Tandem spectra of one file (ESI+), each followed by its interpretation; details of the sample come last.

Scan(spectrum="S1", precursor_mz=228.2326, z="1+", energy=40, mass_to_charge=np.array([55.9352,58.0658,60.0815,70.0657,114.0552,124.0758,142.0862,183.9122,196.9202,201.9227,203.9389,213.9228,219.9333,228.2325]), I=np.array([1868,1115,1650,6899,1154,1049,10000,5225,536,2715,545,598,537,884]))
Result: Small ions: 70.0657 C4H8N+, 60.0815 C3H10N+, 58.0658 C3H8N+. Commonly read as 70.0657 (proline immonium), though other structures fit. The spectrum may be mixed. tR 4.0 min.

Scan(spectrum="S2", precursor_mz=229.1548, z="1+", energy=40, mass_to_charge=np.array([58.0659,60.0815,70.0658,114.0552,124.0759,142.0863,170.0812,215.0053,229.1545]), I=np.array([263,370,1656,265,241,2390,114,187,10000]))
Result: Likely Tmap, CC(C(=O)N1CCCC1C(=O)[O-])[N+](C)(C)C (C11H21N2O3, [M]+). Confidence 0.70. tR 4.0 min.
Structure candidates for C11H20N2O3 [M]+, most likely first: Tmap, CC(C(=O)N1CCCC1C(=O)[O-])[N+](C)(C)C 0.70; something else 0.30

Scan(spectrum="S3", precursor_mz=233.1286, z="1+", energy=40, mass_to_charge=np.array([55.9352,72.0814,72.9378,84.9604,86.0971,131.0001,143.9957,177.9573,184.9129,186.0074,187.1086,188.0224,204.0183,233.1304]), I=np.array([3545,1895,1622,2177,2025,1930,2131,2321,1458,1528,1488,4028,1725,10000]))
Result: Small ions: 86.0971 C5H12N+, 72.0814 C4H10N+. Commonly read as 86.0971 (leucine or isoleucine immonium), though other structures fit. The spectrum may be mixed. tR 4.1 min.

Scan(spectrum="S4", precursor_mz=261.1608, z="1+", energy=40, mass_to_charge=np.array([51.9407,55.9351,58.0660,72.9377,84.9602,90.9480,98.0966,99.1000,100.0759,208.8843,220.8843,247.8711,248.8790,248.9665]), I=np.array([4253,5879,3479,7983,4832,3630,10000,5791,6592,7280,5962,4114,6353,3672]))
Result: Small ions: 100.0759 C5H10NO+, 98.0966 C6H12N+, 58.0660 C3H8N+. tR 4.1 min.

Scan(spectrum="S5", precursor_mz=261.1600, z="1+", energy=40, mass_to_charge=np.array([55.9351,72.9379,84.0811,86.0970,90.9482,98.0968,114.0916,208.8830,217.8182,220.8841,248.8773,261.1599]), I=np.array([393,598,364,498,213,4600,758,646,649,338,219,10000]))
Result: Small ions: 114.0916 C6H12NO+, 98.0968 C6H12N+, 86.0970 C5H12N+, 84.0811 C5H10N+. Candidate ion formulas, none certain: C15H21N2O2+ (score 0.40, explains 41%). tR 4.0 min.

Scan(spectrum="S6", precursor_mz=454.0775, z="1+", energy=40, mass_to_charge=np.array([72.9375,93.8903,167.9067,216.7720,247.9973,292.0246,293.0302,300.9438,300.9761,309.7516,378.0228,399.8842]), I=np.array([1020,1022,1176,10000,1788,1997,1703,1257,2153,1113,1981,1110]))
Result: Reads as inorganic or metal-containing ion. Confidence 0.65. tR 4.0 min.

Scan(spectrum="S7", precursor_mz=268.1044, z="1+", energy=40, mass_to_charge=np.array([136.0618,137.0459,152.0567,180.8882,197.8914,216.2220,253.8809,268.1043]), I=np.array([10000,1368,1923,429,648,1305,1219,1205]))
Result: Precursor loses C5H8O4 to 136.0618. Tentatively Adenosine, Nc1ncnc2c1ncn2C1OC(CO)C(O)C1O or a related isomer (C10H13N5O4, [M+H]+). This scan alone may not settle the call. Confidence 0.55. tR 4.0 min.
Structure candidates for C10H13N5O4 [M+H]+, most likely first: Adenosine, Nc1ncnc2c1ncn2C1OC(CO)C(O)C1O 0.29; something else 0.71

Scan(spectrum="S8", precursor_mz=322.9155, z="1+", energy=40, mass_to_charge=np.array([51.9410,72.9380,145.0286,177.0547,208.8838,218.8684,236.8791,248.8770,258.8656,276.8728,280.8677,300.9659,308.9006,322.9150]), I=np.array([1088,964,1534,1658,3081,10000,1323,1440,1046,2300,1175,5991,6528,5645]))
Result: Reads as inorganic or metal-containing ion. Confidence 0.80. tR 4.1 min.

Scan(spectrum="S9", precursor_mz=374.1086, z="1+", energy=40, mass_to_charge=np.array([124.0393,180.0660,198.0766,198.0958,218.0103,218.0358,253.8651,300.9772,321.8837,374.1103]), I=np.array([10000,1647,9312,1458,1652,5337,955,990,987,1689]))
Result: Precursor loses C6H8O6 to 198.0766. Fragment formulas: 198.0766 C9H12NO4+, 180.0660 C9H10NO3+, 124.0393 C6H6NO2+. Tentative composition C15H20NO10+. Confidence 0.51. tR 4.1 min.

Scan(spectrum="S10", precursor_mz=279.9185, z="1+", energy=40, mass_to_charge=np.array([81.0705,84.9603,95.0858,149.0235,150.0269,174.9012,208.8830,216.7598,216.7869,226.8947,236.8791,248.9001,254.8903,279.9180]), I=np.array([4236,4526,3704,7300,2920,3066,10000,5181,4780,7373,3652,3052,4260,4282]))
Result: No annotation. The spectrum may be mixed. tR 4.1 min.

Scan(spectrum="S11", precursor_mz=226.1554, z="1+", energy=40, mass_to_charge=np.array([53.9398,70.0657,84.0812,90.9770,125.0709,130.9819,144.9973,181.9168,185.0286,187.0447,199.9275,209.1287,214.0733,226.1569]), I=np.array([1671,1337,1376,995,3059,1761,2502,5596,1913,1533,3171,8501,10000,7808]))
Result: Precursor loses NH3 to 209.1287. Peaks explained: 209.1287 C11H17N2O2+, 125.0709 C6H9N2O+, 84.0812 C5H10N+, 70.0657 C4H8N+. Tentative composition C11H20N3O2+. The spectrum may be mixed. tR 4.0 min.

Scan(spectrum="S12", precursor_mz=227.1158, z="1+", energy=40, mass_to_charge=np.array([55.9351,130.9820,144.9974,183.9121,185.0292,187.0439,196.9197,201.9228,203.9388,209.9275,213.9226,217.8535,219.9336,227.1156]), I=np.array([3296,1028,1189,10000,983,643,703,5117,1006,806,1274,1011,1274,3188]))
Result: Ion formula C12H16N2NaO+; adduct and structure open. Another ion of the same compound would help confirm this. Much of the strong signal is not assigned to this ion. The spectrum may be mixed. tR 4.1 min.

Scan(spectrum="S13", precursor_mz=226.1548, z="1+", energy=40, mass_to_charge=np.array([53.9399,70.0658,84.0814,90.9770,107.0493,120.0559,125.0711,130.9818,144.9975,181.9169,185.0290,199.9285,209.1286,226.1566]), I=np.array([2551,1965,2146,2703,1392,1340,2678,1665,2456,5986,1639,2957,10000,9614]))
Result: Precursor loses NH3 to 209.1286. Tentative composition C11H20N3O2+. The spectrum may be mixed. tR 4.1 min.

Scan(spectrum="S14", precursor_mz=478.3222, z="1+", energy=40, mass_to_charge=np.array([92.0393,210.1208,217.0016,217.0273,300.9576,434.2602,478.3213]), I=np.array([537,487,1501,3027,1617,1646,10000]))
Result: Tentative composition C33H40N3+. This scan alone may not settle the call. tR 4.1 min.

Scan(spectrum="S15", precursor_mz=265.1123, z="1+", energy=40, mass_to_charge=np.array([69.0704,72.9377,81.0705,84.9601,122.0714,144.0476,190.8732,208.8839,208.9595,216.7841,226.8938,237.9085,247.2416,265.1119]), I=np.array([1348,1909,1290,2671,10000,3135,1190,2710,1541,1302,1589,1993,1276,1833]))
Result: Peaks explained: 144.0476 C6H10NOS+, 122.0714 C6H8N3+, 81.0705 C6H9+, 69.0704 C5H9+. Tentative composition C12H17N4OS+. The spectrum may be mixed. tR 4.0 min.

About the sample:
Organism: Triticum aestivum
MS platform: Thermo Q Exactive HF-X Orbitrap
Strain: Zhoumai 22
Method: positive polarity, C18
Material: grain
Extract: 80% methanol
Run details: cultivar: ZM22; sample source: wheat grains
Dataset: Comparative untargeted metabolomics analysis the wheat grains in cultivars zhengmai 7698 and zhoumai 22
